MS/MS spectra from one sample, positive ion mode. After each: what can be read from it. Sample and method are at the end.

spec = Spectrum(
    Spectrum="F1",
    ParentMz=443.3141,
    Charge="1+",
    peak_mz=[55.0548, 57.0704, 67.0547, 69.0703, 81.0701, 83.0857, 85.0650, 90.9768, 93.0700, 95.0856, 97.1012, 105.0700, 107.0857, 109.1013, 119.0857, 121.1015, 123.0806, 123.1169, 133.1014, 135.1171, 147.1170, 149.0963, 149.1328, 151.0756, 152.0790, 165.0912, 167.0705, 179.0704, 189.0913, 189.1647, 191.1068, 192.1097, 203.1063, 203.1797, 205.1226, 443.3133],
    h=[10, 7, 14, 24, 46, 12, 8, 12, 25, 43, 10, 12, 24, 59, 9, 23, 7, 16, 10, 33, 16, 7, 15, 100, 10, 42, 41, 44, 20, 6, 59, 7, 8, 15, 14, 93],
    assignment=["C4H7+", "C4H9+", "C5H7+", "C5H9+", "C6H9+", "C6H11+", "C5H9O+", "", "C7H9+", "C7H11+", "C7H13+", "C8H9+", "C8H11+", "C8H13+", "C9H11+", "", "C8H11O+", "C9H15+", "C10H13+", "C10H15+", "C11H15+", "C10H13O+", "C11H17+", "C9H11O2+", "", "C10H13O2+", "C9H11O3+", "C10H11O3+", "C12H13O2+", "C14H21+", "C12H15O2+", "", "C13H15O2+", "C15H23+", "C13H17O2+", "precursor"]
)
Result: Tentative composition C26H44NaO4+. Another ion of the same compound would help confirm this. Estimated probability 0.68. RT 6.3 min.

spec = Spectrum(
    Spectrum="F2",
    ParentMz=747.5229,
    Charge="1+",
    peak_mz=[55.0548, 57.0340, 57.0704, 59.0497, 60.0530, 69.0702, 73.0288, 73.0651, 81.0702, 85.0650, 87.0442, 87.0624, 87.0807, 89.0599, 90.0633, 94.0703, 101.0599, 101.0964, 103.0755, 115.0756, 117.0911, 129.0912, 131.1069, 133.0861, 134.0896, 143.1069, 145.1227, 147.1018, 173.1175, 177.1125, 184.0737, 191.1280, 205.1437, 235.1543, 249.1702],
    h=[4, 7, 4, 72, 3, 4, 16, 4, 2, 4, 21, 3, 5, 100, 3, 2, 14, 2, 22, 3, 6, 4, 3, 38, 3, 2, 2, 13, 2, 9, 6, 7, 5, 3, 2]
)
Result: By mass alone: 147.1018 C7H15O3+, 133.0861 C6H13O3+, 117.0911 C6H13O2+, 103.0755 C5H11O2+, 101.0599 C5H9O2+, 89.0599 C4H9O2+, 87.0807 C5H11O+, 87.0442 C4H7O2+, 73.0288 C3H5O2+, 59.0497 C3H7O+, 57.0340 C3H5O+. No confident formula. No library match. RT 6.6 min.

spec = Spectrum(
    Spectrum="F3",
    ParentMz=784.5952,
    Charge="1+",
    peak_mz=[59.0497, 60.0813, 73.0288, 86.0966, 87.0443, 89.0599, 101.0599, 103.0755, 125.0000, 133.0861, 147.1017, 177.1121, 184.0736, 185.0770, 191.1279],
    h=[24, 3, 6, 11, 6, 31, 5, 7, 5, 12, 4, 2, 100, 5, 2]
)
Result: By mass alone: 133.0861 C6H13O3+, 103.0755 C5H11O2+, 89.0599 C4H9O2+, 87.0443 C4H7O2+, 86.0966 C5H12N+, 73.0288 C3H5O2+, 59.0497 C3H7O+. No confident formula. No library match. RT 6.7 min.

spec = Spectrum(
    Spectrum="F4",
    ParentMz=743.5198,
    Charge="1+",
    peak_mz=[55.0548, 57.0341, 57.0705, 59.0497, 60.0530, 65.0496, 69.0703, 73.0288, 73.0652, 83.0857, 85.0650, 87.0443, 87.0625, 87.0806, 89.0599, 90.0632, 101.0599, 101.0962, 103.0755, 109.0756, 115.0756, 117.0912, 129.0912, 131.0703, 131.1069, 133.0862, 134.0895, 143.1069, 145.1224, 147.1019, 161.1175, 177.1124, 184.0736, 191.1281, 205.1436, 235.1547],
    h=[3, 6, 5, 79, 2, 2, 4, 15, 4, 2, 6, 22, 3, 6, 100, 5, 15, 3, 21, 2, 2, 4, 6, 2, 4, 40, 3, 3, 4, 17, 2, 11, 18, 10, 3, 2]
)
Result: By mass alone: 147.1019 C7H15O3+, 133.0862 C6H13O3+, 129.0912 C7H13O2+, 103.0755 C5H11O2+, 101.0599 C5H9O2+, 89.0599 C4H9O2+, 87.0806 C5H11O+, 87.0443 C4H7O2+, 85.0650 C5H9O+, 73.0288 C3H5O2+, 59.0497 C3H7O+, 57.0341 C3H5O+. No confident formula. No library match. RT 6.7 min.

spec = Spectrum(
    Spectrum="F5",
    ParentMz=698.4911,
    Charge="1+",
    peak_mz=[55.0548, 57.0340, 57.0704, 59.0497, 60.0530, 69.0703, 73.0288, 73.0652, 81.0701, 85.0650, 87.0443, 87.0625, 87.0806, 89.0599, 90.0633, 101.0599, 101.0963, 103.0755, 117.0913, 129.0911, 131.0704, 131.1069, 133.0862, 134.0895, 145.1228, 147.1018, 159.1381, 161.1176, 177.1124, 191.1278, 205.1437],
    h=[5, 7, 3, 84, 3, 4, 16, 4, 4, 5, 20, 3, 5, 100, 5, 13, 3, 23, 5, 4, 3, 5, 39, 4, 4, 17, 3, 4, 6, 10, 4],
    assignment=["C4H7+", "C3H5O+", "", "C3H7O+", "", "", "C3H5O2+", "C4H9O+", "", "C5H9O+", "C4H7O2+", "", "C5H11O+", "", "", "C5H9O2+", "", "C5H11O2+", "C6H13O2+", "", "", "C7H15O2+", "", "", "", "", "", "", "", "", ""]
)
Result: Tentative composition C42H69NO5P+. Another ion of the same compound would help confirm this. Estimated probability 0.64. RT 6.7 min.

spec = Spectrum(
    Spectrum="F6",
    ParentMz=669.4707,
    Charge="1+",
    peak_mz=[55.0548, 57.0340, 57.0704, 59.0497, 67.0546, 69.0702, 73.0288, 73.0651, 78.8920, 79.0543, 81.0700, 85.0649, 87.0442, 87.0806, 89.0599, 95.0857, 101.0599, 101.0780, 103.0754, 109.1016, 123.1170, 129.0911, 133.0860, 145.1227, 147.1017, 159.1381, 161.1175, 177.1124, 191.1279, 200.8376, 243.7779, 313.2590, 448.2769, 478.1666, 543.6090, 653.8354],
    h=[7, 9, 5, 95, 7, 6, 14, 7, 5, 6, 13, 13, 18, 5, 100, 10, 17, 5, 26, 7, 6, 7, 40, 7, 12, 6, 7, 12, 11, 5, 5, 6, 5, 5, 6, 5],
    assignment=["C4H7+", "C3H5O+", "C4H9+", "C3H7O+", "C5H7+", "C5H9+", "C3H5O2+", "C4H9O+", "", "C6H7+", "C6H9+", "C5H9O+", "C4H7O2+", "C5H11O+", "", "C7H11+", "C5H9O2+", "", "C5H11O2+", "C8H13+", "C9H15+", "C7H13O2+", "", "C8H17O2+", "C7H15O3+", "C9H19O2+", "C8H17O3+", "", "C9H19O4+", "", "", "", "", "", "", ""]
)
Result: Tentative composition C39H66NaO7+. This spectrum alone may not be enough to confirm it. Estimated probability 0.56. RT 6.7 min.

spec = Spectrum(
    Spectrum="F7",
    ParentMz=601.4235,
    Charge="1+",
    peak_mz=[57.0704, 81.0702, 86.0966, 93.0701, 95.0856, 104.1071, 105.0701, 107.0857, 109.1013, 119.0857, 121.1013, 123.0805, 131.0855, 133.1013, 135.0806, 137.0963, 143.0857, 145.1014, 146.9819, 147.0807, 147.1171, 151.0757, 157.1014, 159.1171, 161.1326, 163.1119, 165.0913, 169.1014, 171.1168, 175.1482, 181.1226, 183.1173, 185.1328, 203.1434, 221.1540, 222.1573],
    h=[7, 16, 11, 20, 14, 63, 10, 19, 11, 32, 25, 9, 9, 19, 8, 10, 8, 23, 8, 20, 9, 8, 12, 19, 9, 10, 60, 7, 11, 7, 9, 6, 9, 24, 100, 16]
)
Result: By mass alone: 171.1168 C13H15+, 169.1014 C13H13+, 165.0913 C10H13O2+, 163.1119 C11H15O+, 161.1326 C12H17+, 159.1171 C12H15+, 157.1014 C12H13+, 151.0757 C9H11O2+, 147.1171 C11H15+, 145.1014 C11H13+, 143.0857 C11H11+, 137.0963 C9H13O+, 135.0806 C9H11O+, 133.1013 C10H13+, 131.0855 C10H11+, 123.0805 C8H11O+, 119.0857 C9H11+, 109.1013 C8H13+, 107.0857 C8H11+, 105.0701 C8H9+, 104.1071 C5H14NO+, 95.0856 C7H11+, 93.0701 C7H9+, 86.0966 C5H12N+, 81.0702 C6H9+, 57.0704 C4H9+. No confident formula. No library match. RT 6.9 min.

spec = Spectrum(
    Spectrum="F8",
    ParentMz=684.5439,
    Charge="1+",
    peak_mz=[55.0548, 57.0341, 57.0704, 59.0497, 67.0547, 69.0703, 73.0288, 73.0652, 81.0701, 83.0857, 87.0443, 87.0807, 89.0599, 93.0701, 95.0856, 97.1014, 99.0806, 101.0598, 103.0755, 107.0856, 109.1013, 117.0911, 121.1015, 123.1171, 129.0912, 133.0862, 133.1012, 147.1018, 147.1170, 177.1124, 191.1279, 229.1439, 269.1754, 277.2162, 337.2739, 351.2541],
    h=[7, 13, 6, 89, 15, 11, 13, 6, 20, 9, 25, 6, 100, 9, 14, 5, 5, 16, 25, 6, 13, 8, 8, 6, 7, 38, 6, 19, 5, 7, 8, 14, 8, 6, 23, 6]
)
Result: By mass alone: 147.1170 C11H15+, 147.1018 C7H15O3+, 133.1012 C10H13+, 133.0862 C6H13O3+, 129.0912 C7H13O2+, 123.1171 C9H15+, 117.0911 C6H13O2+, 109.1013 C8H13+, 107.0856 C8H11+, 103.0755 C5H11O2+, 101.0598 C5H9O2+, 97.1014 C7H13+, 95.0856 C7H11+, 93.0701 C7H9+, 89.0599 C4H9O2+, 87.0807 C5H11O+, 87.0443 C4H7O2+, 83.0857 C6H11+, 81.0701 C6H9+, 73.0652 C4H9O+, 73.0288 C3H5O2+, 69.0703 C5H9+, 67.0547 C5H7+, 59.0497 C3H7O+, 57.0704 C4H9+, 57.0341 C3H5O+, 55.0548 C4H7+. Ranked ion formulas (unconfirmed): C39H74NO8+ (100% of fragment height). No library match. RT 6.9 min.

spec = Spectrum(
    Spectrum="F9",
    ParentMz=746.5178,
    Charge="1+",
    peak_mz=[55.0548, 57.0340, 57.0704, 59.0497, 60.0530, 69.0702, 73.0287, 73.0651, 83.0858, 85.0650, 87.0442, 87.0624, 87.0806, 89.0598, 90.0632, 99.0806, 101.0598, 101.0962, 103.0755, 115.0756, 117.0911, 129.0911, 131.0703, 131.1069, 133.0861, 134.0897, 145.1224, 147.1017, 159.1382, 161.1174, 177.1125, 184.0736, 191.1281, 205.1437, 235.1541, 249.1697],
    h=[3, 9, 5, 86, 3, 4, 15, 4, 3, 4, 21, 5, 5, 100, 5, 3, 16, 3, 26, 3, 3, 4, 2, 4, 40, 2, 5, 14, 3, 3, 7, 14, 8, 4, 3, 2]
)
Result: By mass alone: 147.1017 C7H15O3+, 145.1224 C8H17O2+, 133.0861 C6H13O3+, 103.0755 C5H11O2+, 101.0598 C5H9O2+, 89.0598 C4H9O2+, 87.0806 C5H11O+, 87.0442 C4H7O2+, 73.0287 C3H5O2+, 59.0497 C3H7O+, 57.0340 C3H5O+. Ranked ion formulas (unconfirmed): C41H73NNaO9+ (94% of fragment height). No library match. RT 7.1 min.

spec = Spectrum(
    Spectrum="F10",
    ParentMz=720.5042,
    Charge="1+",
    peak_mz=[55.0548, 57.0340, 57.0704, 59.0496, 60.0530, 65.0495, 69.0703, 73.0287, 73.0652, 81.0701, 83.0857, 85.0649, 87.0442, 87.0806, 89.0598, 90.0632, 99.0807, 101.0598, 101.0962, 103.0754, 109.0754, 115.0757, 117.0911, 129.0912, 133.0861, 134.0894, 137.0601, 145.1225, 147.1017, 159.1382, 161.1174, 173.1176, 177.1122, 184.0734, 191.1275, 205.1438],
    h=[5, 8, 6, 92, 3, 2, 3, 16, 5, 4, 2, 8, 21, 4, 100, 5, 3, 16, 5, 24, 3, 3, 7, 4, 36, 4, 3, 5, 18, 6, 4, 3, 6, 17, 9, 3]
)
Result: By mass alone: 159.1382 C9H19O2+, 147.1017 C7H15O3+, 133.0861 C6H13O3+, 117.0911 C6H13O2+, 103.0754 C5H11O2+, 101.0962 C6H13O+, 101.0598 C5H9O2+, 89.0598 C4H9O2+, 87.0442 C4H7O2+, 85.0649 C5H9O+, 73.0287 C3H5O2+, 59.0496 C3H7O+, 57.0704 C4H9+, 57.0340 C3H5O+, 55.0548 C4H7+. Ranked ion formulas (unconfirmed): C41H70NO9+ (100% of fragment height). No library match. RT 7.2 min.

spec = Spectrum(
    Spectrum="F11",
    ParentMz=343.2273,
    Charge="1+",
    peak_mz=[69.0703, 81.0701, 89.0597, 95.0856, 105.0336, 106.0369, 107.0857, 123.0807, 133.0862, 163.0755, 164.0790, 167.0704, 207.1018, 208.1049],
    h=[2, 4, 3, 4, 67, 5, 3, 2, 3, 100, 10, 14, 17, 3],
    assignment=["", "", "", "", "C7H5O+", "", "", "", "", "C10H11O2+ loss of C12H20O", "", "C9H11O3+ loss of C13H20", "C12H15O3+ loss of C10H16", ""]
)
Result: Ion C22H31O3+, likely [M+H]+ of C22H30O3; structure open. Estimated probability 0.71. RT 7.2 min.

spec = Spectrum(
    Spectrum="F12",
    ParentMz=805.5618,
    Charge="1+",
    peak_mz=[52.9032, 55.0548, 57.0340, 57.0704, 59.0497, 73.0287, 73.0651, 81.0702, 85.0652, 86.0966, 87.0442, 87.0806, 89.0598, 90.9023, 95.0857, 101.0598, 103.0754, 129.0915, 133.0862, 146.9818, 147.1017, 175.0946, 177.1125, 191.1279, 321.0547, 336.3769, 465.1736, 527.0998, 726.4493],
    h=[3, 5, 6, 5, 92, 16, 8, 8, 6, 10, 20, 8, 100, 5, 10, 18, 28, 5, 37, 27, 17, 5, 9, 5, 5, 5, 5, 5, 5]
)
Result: By mass alone: 147.1017 C7H15O3+, 133.0862 C6H13O3+, 103.0754 C5H11O2+, 101.0598 C5H9O2+, 95.0857 C7H11+, 89.0598 C4H9O2+, 87.0806 C5H11O+, 87.0442 C4H7O2+, 86.0966 C5H12N+, 85.0652 C5H9O+, 81.0702 C6H9+, 73.0651 C4H9O+, 73.0287 C3H5O2+, 59.0497 C3H7O+, 57.0340 C3H5O+. No confident formula. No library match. RT 7.2 min.

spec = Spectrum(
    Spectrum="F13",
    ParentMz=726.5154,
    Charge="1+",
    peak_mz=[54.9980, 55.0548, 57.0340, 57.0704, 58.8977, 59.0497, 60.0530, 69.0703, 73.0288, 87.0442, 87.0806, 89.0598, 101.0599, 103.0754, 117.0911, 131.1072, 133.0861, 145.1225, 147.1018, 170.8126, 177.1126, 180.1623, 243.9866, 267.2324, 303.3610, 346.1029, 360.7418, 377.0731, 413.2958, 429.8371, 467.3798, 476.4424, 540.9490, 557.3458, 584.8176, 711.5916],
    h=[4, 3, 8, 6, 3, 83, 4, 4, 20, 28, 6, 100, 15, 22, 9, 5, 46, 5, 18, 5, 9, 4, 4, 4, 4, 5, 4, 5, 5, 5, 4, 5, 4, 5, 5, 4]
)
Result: By mass alone: 147.1018 C7H15O3+, 133.0861 C6H13O3+, 117.0911 C6H13O2+, 103.0754 C5H11O2+, 101.0599 C5H9O2+, 89.0598 C4H9O2+, 87.0806 C5H11O+, 87.0442 C4H7O2+, 73.0288 C3H5O2+, 59.0497 C3H7O+, 57.0704 C4H9+, 57.0340 C3H5O+. No confident formula. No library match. RT 7.2 min.

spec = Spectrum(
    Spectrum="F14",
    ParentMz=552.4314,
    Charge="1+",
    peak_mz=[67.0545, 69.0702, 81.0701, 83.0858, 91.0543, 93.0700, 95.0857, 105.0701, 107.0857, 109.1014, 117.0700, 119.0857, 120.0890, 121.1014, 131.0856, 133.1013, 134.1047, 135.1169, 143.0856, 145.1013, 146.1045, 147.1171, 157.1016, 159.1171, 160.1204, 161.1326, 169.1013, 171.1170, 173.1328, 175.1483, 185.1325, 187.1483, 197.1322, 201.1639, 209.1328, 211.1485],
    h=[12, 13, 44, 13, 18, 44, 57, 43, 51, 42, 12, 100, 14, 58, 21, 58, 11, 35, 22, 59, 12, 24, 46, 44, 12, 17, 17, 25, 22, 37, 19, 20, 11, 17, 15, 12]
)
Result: By mass alone: 173.1328 C13H17+, 171.1170 C13H15+, 169.1013 C13H13+, 161.1326 C12H17+, 159.1171 C12H15+, 157.1016 C12H13+, 147.1171 C11H15+, 145.1013 C11H13+, 143.0856 C11H11+, 135.1169 C10H15+, 133.1013 C10H13+, 131.0856 C10H11+, 119.0857 C9H11+, 117.0700 C9H9+, 109.1014 C8H13+, 107.0857 C8H11+, 105.0701 C8H9+, 95.0857 C7H11+, 93.0700 C7H9+, 91.0543 C7H7+, 83.0858 C6H11+, 81.0701 C6H9+, 69.0702 C5H9+, 67.0545 C5H7+. Ranked ion formulas (unconfirmed): C38H54N3+ (100% of fragment height). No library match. RT 7.5 min.

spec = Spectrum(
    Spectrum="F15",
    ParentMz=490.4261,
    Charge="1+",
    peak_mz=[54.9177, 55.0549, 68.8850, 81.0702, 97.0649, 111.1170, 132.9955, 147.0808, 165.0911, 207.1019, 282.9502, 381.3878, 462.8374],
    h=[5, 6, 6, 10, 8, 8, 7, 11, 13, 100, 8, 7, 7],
    assignment=["", "C4H7+", "", "C6H9+", "C6H9O+", "C8H15+", "", "C10H11O+", "C10H13O2+", "C12H15O3+", "", "", ""]
)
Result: Tentatively alpha-TOCHOPHERYL ACETATE, CC(=O)Oc1c(C)c(C)c2c(c1C)CCC(C)(CCCC(C)CCCC(C)CCCC(C)C)O2 or a related isomer (C31H52O3, [M+NH4]+). Likely class: Prenol lipids. Estimated probability 0.55. RT 7.8 min.
Possible structures for C31H52O3 [M+NH4]+ (probability): alpha-TOCHOPHERYL ACETATE, CC(=O)Oc1c(C)c(C)c2c(c1C)CCC(C)(CCCC(C)CCCC(C)CCCC(C)C)O2 (0.33); CC(=O)Oc1c(C)c(C)c2c(c1C)CCC(C)(CCCCC(C)CCCC(C)CCC(C)C)O2 (0.08); not listed (0.59)

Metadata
Sample origin: Mus musculus
Acquired on: Q Exactive
Method: C18 positive mode DDA Q Exactive
Material: feces
Study: Maternal Infant Mouse Antibiotics
MassIVE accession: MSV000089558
